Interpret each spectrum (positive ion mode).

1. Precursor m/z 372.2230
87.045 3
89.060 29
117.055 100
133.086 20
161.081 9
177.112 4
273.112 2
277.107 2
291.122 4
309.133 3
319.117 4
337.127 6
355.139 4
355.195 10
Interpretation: [M+NH4]+ of C15H30O9; a weak lead is COC(=O)COCCOCCOCCOCCOCCOCCO or something close to it. RT = 4.1 min.
Ranked candidates for C15H30O9 [M+NH4]+: COC(=O)COCCOCCOCCOCCOCCOCCO 0.17 | O=C(O)CCOCCOCCOCCOCCOCCOCCO 0.04 | not listed 0.79
Peak assignments: 177.112 C8H17O4+ (loss of C7H17NO5) | 161.081 C7H13O4+ | 133.086 C6H13O3+ | 117.055 C5H9O3+ | 89.060 C4H9O2+

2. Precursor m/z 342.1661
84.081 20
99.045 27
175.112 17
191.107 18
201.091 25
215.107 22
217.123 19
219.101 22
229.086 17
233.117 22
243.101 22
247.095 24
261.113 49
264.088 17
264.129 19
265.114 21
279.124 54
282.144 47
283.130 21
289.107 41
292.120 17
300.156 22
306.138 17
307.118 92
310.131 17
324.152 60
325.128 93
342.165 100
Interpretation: Ion formula probably C15H24N3O6+. This scan alone may not settle the call. RT = 4.1 min

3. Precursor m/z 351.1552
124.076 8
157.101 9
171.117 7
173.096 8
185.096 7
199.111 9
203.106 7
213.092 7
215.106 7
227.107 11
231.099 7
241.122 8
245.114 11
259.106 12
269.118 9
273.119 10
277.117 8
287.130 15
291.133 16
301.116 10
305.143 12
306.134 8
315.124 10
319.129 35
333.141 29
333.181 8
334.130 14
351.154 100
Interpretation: Neutral losses: NH3 to 334.130, CH3NO to 306.134. Low-mass fragments fit 157.101 C12H13+. Formula: undetermined. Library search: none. RT = 4.1 min

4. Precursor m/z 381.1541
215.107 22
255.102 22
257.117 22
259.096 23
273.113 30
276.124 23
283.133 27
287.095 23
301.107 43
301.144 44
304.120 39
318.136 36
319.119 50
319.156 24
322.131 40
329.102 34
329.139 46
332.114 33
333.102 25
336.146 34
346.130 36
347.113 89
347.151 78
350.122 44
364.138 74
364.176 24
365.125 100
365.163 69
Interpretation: C19H25O8+; most likely C19H24O8 as [M+H]+. No structure assigned. RT = 4.1 min

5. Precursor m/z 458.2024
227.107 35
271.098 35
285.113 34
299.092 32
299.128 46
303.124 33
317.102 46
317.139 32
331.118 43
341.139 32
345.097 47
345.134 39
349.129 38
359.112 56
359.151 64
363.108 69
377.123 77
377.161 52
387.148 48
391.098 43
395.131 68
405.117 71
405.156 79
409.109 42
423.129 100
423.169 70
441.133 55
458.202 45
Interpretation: C21H32NO10+; most likely C21H28O10 as [M+NH4]+. No structure assigned. RT = 4.2 min

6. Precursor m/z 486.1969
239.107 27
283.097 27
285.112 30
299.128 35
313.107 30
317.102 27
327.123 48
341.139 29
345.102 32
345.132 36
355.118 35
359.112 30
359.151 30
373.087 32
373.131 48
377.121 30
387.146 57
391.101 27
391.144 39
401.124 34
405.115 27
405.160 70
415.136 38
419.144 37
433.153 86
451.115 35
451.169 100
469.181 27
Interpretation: Ion formula C22H32NO11+; adduct and structure open. RT = 4.2 min

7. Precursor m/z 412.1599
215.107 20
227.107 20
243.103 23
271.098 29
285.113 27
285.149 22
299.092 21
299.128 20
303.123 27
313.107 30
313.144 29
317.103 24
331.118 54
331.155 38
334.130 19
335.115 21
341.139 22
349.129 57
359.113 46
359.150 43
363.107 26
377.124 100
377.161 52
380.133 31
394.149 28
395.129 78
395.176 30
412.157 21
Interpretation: C19H26NO9+; most likely C19H22O9 as [M+NH4]+. No structure assigned. RT = 4.3 min.
Peak assignments: 377.124 C19H21O8+ (loss of H2O + NH3) | 359.113 C19H19O7+ (loss of 2 H2O + NH3) | 349.129 C18H21O7+ (loss of CH5NO2) | 335.115 C17H19O7+ (loss of C2H7NO2) | 334.130 C17H20NO6+ (loss of C2H6O3) | 331.118 C18H19O6+ (loss of CH7NO3) | 317.103 C17H17O6+ (loss of C2H9NO3) | 313.107 C18H17O5+ (loss of CH9NO4) | 303.123 C17H19O5+ (loss of C2H7NO4) | 299.128 C18H19O4+ (loss of CH7NO5) | 299.092 C17H15O5+ (loss of C2H11NO4) | 285.149 C18H21O3+ (loss of CH5NO6) | 285.113 C17H17O4+ (loss of C2H9NO5) | 271.098 C16H15O4+ (loss of C3H11NO5) | 243.103 C15H15O3+ (loss of C4H11NO6) | 227.107 C15H15O2+ (loss of C4H11NO7) | 215.107 C14H15O2+ (loss of C5H11NO7)

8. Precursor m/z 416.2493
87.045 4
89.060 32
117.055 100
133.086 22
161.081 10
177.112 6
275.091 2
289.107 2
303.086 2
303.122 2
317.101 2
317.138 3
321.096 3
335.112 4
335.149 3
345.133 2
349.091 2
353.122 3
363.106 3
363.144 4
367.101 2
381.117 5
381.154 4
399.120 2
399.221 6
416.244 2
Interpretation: [M+NH4]+ of C17H34O10; a weak lead is COC(=O)COCCOCCOCCOCCOCCOCCOCCO or something close to it. RT = 4.3 min.
Ranked candidates for C17H34O10 [M+NH4]+: COC(=O)COCCOCCOCCOCCOCCOCCOCCO 0.38 | not listed 0.62
Peak assignments: 177.112 C8H17O4+ | 161.081 C7H13O4+ | 133.086 C6H13O3+ | 117.055 C5H9O3+ | 89.060 C4H9O2+

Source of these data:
Source given for the study: environmental samples
MS platform: Q Exactive
Preparation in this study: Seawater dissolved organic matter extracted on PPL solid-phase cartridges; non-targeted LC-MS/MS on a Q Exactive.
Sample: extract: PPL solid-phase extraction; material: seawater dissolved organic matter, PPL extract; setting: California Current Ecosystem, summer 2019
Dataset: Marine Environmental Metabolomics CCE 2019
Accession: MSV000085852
